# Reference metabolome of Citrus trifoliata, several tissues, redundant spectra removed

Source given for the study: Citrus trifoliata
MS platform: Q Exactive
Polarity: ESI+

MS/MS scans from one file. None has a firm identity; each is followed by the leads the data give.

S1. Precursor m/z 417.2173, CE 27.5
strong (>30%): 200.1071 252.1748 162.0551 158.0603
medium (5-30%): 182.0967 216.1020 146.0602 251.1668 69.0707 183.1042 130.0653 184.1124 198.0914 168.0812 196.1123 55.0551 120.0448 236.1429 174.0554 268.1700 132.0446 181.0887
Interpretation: Ranked ion formulas (unconfirmed): C26H29N2O3+ (88% of fragment height). The first would be C26H28N2O3 as [M+H]+. Small ions: 168.0812 C12H10N+, 130.0653 C9H8N+.

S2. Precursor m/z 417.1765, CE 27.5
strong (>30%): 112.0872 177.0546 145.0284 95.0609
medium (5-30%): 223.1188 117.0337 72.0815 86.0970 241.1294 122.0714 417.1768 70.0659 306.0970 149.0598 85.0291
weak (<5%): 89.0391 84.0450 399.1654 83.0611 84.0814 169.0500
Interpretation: Likely formula C20H24N4O6 ([M+H]+, ion C20H25N4O6+).

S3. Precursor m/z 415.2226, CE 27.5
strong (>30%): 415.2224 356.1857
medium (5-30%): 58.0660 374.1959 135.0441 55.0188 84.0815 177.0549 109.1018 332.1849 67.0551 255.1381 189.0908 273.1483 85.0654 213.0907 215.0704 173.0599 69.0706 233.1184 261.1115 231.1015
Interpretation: Ion formula probably C23H31N2O5+.

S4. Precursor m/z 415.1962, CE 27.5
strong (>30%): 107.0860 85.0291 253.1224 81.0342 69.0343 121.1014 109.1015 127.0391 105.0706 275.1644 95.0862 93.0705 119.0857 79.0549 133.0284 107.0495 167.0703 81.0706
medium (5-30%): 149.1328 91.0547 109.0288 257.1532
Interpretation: Small ions: 149.1328 C11H17+, 127.0391 C6H7O3+, 121.1014 C9H13+, 119.0857 C9H11+, 109.1015 C8H13+, 107.0860 C8H11+, 107.0495 C7H7O+, 91.0547 C7H7+. Often a marker: 91.0547 (benzyl or tropylium); isomers are possible.

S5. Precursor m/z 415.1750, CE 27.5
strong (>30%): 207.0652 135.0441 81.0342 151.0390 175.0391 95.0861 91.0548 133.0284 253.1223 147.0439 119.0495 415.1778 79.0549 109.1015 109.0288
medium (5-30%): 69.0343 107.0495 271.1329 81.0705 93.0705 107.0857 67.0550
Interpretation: Losses from the precursor: C6H10O5 to 253.1223. Small ions: 109.1015 C8H13+, 109.0288 C6H5O2+, 107.0857 C8H11+, 107.0495 C7H7O+, 95.0861 C7H11+, 93.0705 C7H9+, 91.0548 C7H7+. Often a marker: 91.0548 (benzyl or tropylium); isomers are possible.

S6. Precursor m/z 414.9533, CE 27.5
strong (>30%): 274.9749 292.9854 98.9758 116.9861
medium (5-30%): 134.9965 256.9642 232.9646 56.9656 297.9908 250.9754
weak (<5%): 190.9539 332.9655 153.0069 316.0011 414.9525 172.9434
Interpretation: Likely inorganic or metal-containing ion.

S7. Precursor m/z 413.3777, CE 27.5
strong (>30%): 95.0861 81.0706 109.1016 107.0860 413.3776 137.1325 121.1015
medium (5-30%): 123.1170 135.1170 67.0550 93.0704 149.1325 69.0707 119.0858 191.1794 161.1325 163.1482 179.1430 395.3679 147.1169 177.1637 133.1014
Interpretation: Likely formula C29H48O ([M+H]+, ion C29H49O+). Likely class: Steroids and steroid derivatives.

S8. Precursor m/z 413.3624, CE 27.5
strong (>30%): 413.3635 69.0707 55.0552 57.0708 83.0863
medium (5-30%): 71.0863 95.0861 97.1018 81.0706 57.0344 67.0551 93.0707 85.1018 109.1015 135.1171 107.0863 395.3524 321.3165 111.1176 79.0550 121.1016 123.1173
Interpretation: Composition C25H49O4+; not identified further.

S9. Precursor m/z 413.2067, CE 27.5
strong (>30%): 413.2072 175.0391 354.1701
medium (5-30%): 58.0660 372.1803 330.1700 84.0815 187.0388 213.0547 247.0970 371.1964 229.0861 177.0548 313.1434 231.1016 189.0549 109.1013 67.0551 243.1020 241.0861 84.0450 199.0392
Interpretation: Fragment formulas: 354.1701 C21H24NO4+, 175.0391 C10H7O3+. Ion formula probably C23H29N2O5+.

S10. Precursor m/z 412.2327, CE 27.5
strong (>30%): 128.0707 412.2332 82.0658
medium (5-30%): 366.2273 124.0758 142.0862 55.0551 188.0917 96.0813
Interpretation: Ion formula probably C21H34NO7+.

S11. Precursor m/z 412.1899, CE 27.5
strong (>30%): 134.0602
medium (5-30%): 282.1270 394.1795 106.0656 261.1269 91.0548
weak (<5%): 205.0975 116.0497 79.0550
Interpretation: Ranked ion formulas (unconfirmed): C19H30N3O5S+ (85% of fragment height). The first would be C19H29N3O5S as [M+H]+. Small ions: 106.0656 C7H8N+.

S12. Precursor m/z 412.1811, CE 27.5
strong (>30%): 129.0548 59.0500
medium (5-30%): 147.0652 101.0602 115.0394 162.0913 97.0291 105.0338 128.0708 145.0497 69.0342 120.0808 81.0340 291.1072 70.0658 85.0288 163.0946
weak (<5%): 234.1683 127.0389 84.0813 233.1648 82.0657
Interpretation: Peaks explained: 147.0652 C6H11O4+, 129.0548 C6H9O3+, 59.0500 C3H7O+. Likely formula C16H26O11 ([M+NH4]+, ion C16H30NO11+).

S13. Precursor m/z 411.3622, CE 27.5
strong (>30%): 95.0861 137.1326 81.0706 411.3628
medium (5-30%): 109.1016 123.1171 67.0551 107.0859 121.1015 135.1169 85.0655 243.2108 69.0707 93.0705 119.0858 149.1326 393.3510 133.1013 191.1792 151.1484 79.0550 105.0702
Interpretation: Likely formula C29H46O ([M+H]+, ion C29H47O+). Likely class: Steroids and steroid derivatives.

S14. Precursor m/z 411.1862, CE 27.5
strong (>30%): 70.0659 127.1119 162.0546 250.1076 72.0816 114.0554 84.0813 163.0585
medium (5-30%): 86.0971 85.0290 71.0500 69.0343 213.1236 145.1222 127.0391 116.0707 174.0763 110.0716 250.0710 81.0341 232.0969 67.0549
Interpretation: Small ions: 174.0763 C7H12NO4+, 145.1222 C8H17O2+, 127.1119 C8H15O+, 127.0391 C6H7O3+, 116.0707 C5H10NO2+, 114.0554 C5H8NO2+, 110.0716 C5H8N3+, 84.0813 C5H10N+. Often a marker: 110.0716 (histidine immonium), 84.0813 (lysine or pipecolate immonium); isomers are possible.

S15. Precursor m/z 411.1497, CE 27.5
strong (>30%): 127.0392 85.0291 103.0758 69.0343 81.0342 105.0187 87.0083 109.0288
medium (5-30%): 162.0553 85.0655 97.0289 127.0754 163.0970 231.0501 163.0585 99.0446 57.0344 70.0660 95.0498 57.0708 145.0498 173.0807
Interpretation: Small ions: 163.0970 C7H15O4+, 127.0754 C7H11O2+, 127.0392 C6H7O3+, 109.0288 C6H5O2+, 105.0187 C3H5O4+, 103.0758 C5H11O2+, 99.0446 C5H7O2+, 97.0289 C5H5O2+.
